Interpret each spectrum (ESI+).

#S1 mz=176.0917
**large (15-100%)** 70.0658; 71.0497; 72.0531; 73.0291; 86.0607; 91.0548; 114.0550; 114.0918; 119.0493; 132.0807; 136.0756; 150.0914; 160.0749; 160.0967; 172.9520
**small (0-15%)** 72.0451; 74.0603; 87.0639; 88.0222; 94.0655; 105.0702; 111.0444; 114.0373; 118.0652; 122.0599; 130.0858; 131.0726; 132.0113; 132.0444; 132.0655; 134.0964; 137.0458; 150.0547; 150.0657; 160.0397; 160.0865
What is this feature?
Ion C7H14NO4+, likely [M+H]+ of C7H13NO4; structure open. Some main peaks are unassigned, so the spectrum may be mixed. Retention time: 108 s.

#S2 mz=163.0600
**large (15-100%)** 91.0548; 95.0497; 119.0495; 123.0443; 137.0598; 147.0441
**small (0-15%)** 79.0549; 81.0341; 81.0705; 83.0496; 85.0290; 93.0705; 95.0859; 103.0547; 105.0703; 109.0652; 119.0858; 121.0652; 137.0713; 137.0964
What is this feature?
Best ion formula, uncertain: C6H11O5+. This scan alone may not settle the call. Some main peaks are unassigned, so the spectrum may be mixed. Retention time: 109 s.

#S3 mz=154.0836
**large (15-100%)** 70.0658 [C4H8N+ (loss of C2H5NaO2)]; 71.0499 [C4H7O+ (loss of C2H6NNaO)]; 81.0341 [C5H5O+ (loss of CH8NNaO)]; 81.0705 [C6H9+ (loss of H4NNaO2)]; 99.0446 [C5H7O2+ (loss of CH6NNa)]; 109.0288; 109.0651; 113.0713; 127.0389; 127.0865; 137.0234; 137.0595
**small (0-15%)** 79.0548 [C6H7+ (loss of H6NNaO2)]; 82.0657 [C5H8N+ (loss of CH5NaO2)]; 83.0134; 83.0496 [C5H7O+ (loss of CH6NNaO)]; 83.0610; 85.0289 [C4H5O2+ (loss of C2H8NNa)]; 86.0605 [C4H8NO+ (loss of C2H5NaO)]; 91.0546; 95.0496 [C6H7O+ (loss of H6NNaO)]; 95.0861; 96.0446; 98.9848; 99.0919; 109.0763; 109.1014; 111.0442; 127.0500; 127.0751; 137.0460; 137.0707; 137.0957
What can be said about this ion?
Tentatively Leucine, CC(C)CC(N)C(=O)O or a related isomer (C6H13NO2, [M+Na]+). Likely class: Carboxylic acids and derivatives. Another ion of the same compound would help confirm this. Retention time: 109 s.

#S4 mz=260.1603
**large (15-100%)** 72.0815 [C4H10N+]; 86.0970 [C5H12N+]; 143.1179 [C7H15N2O+]; 161.0921 [C6H13N2O3+ (loss of C5H9NO)]; 171.1128 [C8H15N2O2+ (loss of C3H7NO2)]
**small (0-15%)** 147.0763 [C5H11N2O3+]; 157.1337 [C8H17N2O+]; 185.1284 [C9H17N2O2+ (loss of C2H5NO2)]
Annotation?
Tentatively Val-Ala-Ala, CC(NC(=O)C(C)NC(=O)C(N)C(C)C)C(=O)O or a related isomer (C11H21N3O4, [M+H]+). Retention time: 112 s.
Candidates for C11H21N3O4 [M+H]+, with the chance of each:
- Val-Ala-Ala, CC(NC(=O)C(C)NC(=O)C(N)C(C)C)C(=O)O, p=0.68
- something else, p=0.32

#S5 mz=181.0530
**large (15-100%)** 81.0341 [C5H5O+]; 99.0445 [C5H7O2+ (loss of CH6O2S)]; 100.0523; 139.0978; 181.0528 [C6H13O4S+ (precursor)]
**small (0-15%)** 71.0498 [C4H7O+]; 81.0011 [CH5O2S+]; 82.0419; 83.0497 [C5H7O+ (loss of CH6O3S)]; 97.0765; 98.0718; 107.0165 [C3H7O2S+ (loss of C3H6O2)]; 110.0717; 117.0548 [C5H9O3+ (loss of CH4OS)]; 121.0762; 126.0902; 145.0318 [C6H9O2S+ (loss of 2 H2O)]; 153.0768; 163.0978
Annotation?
Best ion formula, uncertain: C6H13O4S+. This spectrum alone may not be enough to confirm it. Retention time: 112 s.
Candidates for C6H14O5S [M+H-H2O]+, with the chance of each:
- C[S+]([O-])CC(O)C(O)C(O)CO (in silico), p=0.12
- something else, p=0.88

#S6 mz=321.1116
**large (15-100%)** 90.0555 [C3H8NO2+]; 126.0374 [C6H8NS+]; 130.0501 [C5H8NO3+]; 144.0479 [C6H10NOS+]; 162.0220 [C5H8NO3S+]; 172.0426 [C7H10NO2S+]; 190.0533 [C7H12NO3S+]; 232.0639 [C9H14NO4S+ (loss of C3H7NO2)]
**small (0-15%)** 72.0814 [C4H10N+]; 74.0608 [C3H8NO+]; 84.0450 [C4H6NO+]; 85.0293 [C4H5O2+]; 86.0971 [C5H12N+]; 88.0402 [C3H6NO2+]; 99.0444 [C5H7O2+]; 101.0059 [C4H5OS+]; 114.0377 [C5H8NS+]; 114.0555 [C5H8NO2+]; 116.0173 [C4H6NOS+]; 117.0553 [C5H9O3+]; 120.9959 [C3H5O3S+]; 142.0499 [C6H8NO3+]; 158.0819 [C7H12NO3+]; 160.0425 [C6H10NO2S+]; 174.0589 [C7H12NO2S+]; 186.0586 [C8H12NO2S+]; 202.0544 [C8H12NO3S+]; 202.1271 [C10H20NOS+]; 214.0536 [C9H12NO3S+]
Identity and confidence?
Ion C12H21N2O6S+, likely [M+H]+ of C12H20N2O6S; structure open. Likely class: Carboxylic acids and derivatives. Retention time: 117 s.

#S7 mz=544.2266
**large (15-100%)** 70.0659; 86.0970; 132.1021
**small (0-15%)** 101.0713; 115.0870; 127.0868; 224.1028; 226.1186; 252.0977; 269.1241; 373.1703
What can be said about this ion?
Tentative formulas, best first: C31H34N3O4S+ 0.15. Small ions: 132.1021 C6H14NO2+, 86.0970 C5H12N+. Often a marker: 86.0970 (leucine or isoleucine immonium); isomers are possible. Retention time: 118 s.

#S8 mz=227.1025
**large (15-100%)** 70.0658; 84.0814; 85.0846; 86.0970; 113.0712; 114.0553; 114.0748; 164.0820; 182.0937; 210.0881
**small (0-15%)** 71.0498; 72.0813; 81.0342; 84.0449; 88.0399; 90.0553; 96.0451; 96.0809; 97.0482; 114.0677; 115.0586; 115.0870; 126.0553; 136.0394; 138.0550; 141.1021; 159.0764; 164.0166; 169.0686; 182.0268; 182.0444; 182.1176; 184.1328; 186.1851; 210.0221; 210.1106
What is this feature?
The ion is C10H15N2O4+. Retention time: 119 s.

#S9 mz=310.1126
**large (15-100%)** 84.0450 [C4H6NO+]; 85.0290 [C4H5O2+]; 88.0398 [C3H6NO2+]; 96.0451 [C5H6NO+]; 97.0289 [C5H5O2+]; 98.0605 [C5H8NO+]; 112.0397 [C5H6NO2+]; 113.0235 [C5H5O3+]; 114.0553 [C5H8NO2+]; 124.0396 [C6H6NO2+]; 125.0238 [C6H5O3+]; 130.0501 [C5H8NO3+]; 132.0655 [C5H10NO3+]; 136.0757 [C8H10NO+]; 142.0500 [C6H8NO3+]; 156.0656 [C7H10NO3+]; 157.0497 [C7H9O4+]; 160.0605 [C6H10NO4+]; 169.0494 [C8H9O4+]; 187.0602 [C8H11O5+]; 202.0710 [C8H12NO5+]; 222.0976 [C8H16NO6+ (loss of C3H4O3)]; 250.0921 [C9H16NO7+ (loss of C2H4O2)]; 268.1033 [C9H18NO8+ (loss of C2H2O)]; 292.1037 [C11H18NO8+ (loss of H2O)]
**small (0-15%)** 70.0659 [C4H8N+]; 72.0450 [C3H6NO+]; 86.0608 [C4H8NO+]; 86.0970 [C5H12N+]; 102.0558 [C4H8NO2+]; 115.0395 [C5H7O3+]; 126.0553 [C6H8NO2+]; 178.0712 [C6H12NO5+]; 204.0874 [C8H14NO5+]; 207.1131; 246.0979 [C10H16NO6+ (loss of CH2O2 + H2O)]
Best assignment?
Ion C11H20NO9+, likely [M+H]+ of C11H19NO9; structure open. Retention time: 119 s.

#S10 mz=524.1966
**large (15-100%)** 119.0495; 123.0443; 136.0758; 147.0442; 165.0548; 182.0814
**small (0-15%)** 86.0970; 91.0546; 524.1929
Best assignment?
Tentative formulas, best first: C21H34NO14+ 0.87. If C21H34NO14+: peaks explained: 182.0814 C9H12NO3+, 165.0548 C9H9O3+, 147.0442 C9H7O2+, 123.0443 C7H7O2+, 119.0495 C8H7O+, 91.0546 C7H7+. Retention time: 120 s.

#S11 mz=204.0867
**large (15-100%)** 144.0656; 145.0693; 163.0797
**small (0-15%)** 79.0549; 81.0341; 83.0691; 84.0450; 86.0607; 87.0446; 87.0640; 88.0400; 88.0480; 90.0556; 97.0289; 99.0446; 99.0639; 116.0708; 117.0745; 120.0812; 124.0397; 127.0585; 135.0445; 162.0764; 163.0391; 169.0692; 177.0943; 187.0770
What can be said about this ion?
The ion is C8H14NO5+. This scan alone may not settle the call. Some main peaks are unassigned, so the spectrum may be mixed. Retention time: 120 s.

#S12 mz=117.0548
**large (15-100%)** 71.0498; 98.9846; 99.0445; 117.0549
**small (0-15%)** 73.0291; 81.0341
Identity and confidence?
Ion C5H9O3+, likely [M+H]+ of C5H8O3; structure open. Some main peaks are unassigned, so the spectrum may be mixed. Retention time: 123 s.

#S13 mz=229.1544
**large (15-100%)** 70.0659 [C4H8N+]; 142.0864 [C7H12NO2+ (loss of C4H9NO)]; 229.1545 [C11H21N2O3+ (precursor)]
**small (0-15%)** 72.0815 [C4H10N+]; 84.0450 [C4H6NO+]; 84.0814 [C5H10N+]; 86.0971 [C5H12N+]; 100.0396 [C4H6NO2+]; 100.0763 [C5H10NO+]; 112.0873; 114.0551 [C5H8NO2+]; 114.0914 [C6H12NO+]; 118.0503 [C4H8NO3+]; 124.0760 [C7H10NO+]; 127.0866 [C6H11N2O+]; 128.0708 [C6H10NO2+]; 138.0549; 166.0863 [C9H12NO2+ (loss of C2H9NO)]; 170.0809 [C8H12NO3+ (loss of C3H9N)]; 170.0930; 181.0965; 183.0917; 183.1123 [C9H15N2O2+ (loss of C2H6O)]; 184.0968; 201.1234 [C9H17N2O3+ (loss of C2H4)]; 212.1031
Annotation?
[M]+ of C11H21N2O3; best candidate, uncertain: Tmap, CC(C(=O)N1CCCC1C(=O)[O-])[N+](C)(C)C. Likely class: Carboxylic acids and derivatives. Retention time: 124 s.
Candidates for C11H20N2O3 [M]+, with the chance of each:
- Tmap, CC(C(=O)N1CCCC1C(=O)[O-])[N+](C)(C)C, p=0.67
- something else, p=0.33

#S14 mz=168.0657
**large (15-100%)** 71.0498 [C4H7O+ (loss of C4H3NO2)]; 72.0451 [C3H6NO+ (loss of C5H4O2)]; 98.0064; 110.0604 [C6H8NO+ (loss of C2H2O2)]; 114.0553 [C5H8NO2+ (loss of C3H2O)]; 124.0760 [C7H10NO+ (loss of CO2)]; 128.0707; 142.0499 [C6H8NO3+ (loss of C2H2)]; 152.0708
**small (0-15%)** 70.0659 [C4H8N+ (loss of C4H2O3)]; 82.0655 [C5H8N+ (loss of C3H2O3)]; 84.0448 [C4H6NO+ (loss of C4H4O2)]; 96.0449 [C5H6NO+ (loss of C3H4O2)]; 96.0814 [C6H10N+ (loss of C2O3)]; 98.0606 [C5H8NO+ (loss of C3H2O2)]; 100.0760; 124.0064; 124.1122; 125.0233 [C6H5O3+ (loss of C2H5N)]; 126.0552 [C6H8NO2+ (loss of C2H2O)]; 134.0598; 142.0864; 152.1071
Identity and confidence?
The ion is C8H10NO3+. Retention time: 128 s.

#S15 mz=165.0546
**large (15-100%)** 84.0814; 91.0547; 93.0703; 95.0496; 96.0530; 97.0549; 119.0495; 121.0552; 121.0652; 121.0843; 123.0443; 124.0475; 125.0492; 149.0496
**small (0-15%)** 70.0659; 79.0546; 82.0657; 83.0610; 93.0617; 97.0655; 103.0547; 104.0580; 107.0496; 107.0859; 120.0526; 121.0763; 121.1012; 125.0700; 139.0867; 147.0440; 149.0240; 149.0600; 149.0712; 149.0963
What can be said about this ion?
Mass differences fit C2H2O to 123.0443, CO2 to 121.0652, CH2O2 to 119.0495, C2H2O3 to 91.0547. Small ions: 123.0443 C7H7O2+, 121.0652 C8H9O+, 107.0496 C7H7O+, 103.0547 C8H7+, 95.0496 C6H7O+, 93.0703 C7H9+, 91.0547 C7H7+, 83.0610 C4H7N2+, 79.0546 C6H7+. Often a marker: 91.0547 (benzyl or tropylium); isomers are possible. Retention time: 128 s.

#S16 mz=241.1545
**large (15-100%)** 70.0658 [C4H8N+]; 84.0450 [C4H6NO+]; 84.0814 [C5H10N+]; 86.0970 [C5H12N+]; 98.9846; 111.0556 [C5H7N2O+]; 128.0708 [C6H10NO2+]; 170.0810 [C8H12NO3+ (loss of C4H9N)]
**small (0-15%)** 81.0339 [C5H5O+]; 82.0656 [C5H8N+]; 85.0290 [C4H5O2+]; 94.0290 [C5H4NO+]; 97.0288 [C5H5O2+]; 99.0445 [C5H7O2+]; 100.0761 [C5H10NO+]; 102.0552 [C4H8NO2+]; 109.0289 [C6H5O2+]; 114.0554 [C5H8NO2+]; 116.0710 [C5H10NO2+]; 127.0869 [C6H11N2O+]; 141.1015; 145.0972 [C6H13N2O2+ (loss of C6H8O)]; 152.0582; 169.0974 [C8H13N2O2+ (loss of C4H8O)]; 182.0816 [C9H12NO3+ (loss of C3H9N)]; 184.1079; 187.1075 [C8H15N2O3+ (loss of C4H6)]; 197.1285 [C10H17N2O2+ (loss of C2H4O)]; 212.1033; 215.1143; 215.1389 [C10H19N2O3+ (loss of C2H2)]; 226.1178
What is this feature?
Best ion formula, uncertain: C12H21N2O3+. Likely class: Carboxylic acids and derivatives. Retention time: 130 s.

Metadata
Organism: Streptomyces clavuligerus
Acquired on: Q Exactive
Medium: SY
Genotype: wild type
Extract: PBS
Data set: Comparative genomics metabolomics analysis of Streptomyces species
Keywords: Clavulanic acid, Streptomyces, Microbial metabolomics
